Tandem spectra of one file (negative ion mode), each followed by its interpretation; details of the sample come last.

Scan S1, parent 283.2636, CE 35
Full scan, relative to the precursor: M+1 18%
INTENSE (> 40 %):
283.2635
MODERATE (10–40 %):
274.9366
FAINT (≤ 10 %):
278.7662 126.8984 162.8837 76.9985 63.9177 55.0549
Ion formula C18H35O2-; adduct and structure open. Elutes at 1228 s.

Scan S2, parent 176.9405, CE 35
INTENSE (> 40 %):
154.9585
Reads as inorganic or metal-containing ion. Elutes at 1264 s.

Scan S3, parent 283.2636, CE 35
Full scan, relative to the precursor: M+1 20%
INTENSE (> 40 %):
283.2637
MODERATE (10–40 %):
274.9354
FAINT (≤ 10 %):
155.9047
Ion formula C18H35O2-; adduct and structure open. A better scan would help confirm this. Elutes at 1293 s.

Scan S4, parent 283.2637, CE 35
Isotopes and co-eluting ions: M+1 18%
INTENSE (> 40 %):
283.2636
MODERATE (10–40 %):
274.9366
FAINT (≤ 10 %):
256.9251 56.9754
Ion formula C18H35O2-; adduct and structure open. Elutes at 1145 s.

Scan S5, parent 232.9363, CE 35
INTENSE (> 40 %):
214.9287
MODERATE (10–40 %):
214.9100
Reads as inorganic or metal-containing ion. The spectrum may be mixed. Elutes at 1158 s.

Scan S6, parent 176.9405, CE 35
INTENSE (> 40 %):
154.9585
Reads as inorganic or metal-containing ion. Elutes at 1214 s.

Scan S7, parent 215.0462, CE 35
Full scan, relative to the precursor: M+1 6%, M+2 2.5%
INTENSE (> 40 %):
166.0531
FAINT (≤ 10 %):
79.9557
Ranked ion formulas (unconfirmed): C11H7N2O3- (52% of fragment height). Top candidate: [M-H]- of C11H8N2O3. Elutes at 1673 s.

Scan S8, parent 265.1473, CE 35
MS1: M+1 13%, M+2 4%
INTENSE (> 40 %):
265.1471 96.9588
Ion C12H25O4S-, likely [M-H]- of C12H26O4S; structure open. Elutes at 1418 s.

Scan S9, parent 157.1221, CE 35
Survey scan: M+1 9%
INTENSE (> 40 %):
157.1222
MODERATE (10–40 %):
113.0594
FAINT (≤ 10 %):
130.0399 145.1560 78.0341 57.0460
Not annotated. Elutes at 1428 s.

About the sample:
Organism or sample type: Mus musculus
Acquired on: Thermo Q Exactive Orbitrap
Run details: method: HILIC, polarity switching, 13C-glucose tracing; genotype: wild type; material: placenta; chromatography: HILIC; SeQuant ZIC-HILIC (150 x 2.1mm,5um)
Dataset: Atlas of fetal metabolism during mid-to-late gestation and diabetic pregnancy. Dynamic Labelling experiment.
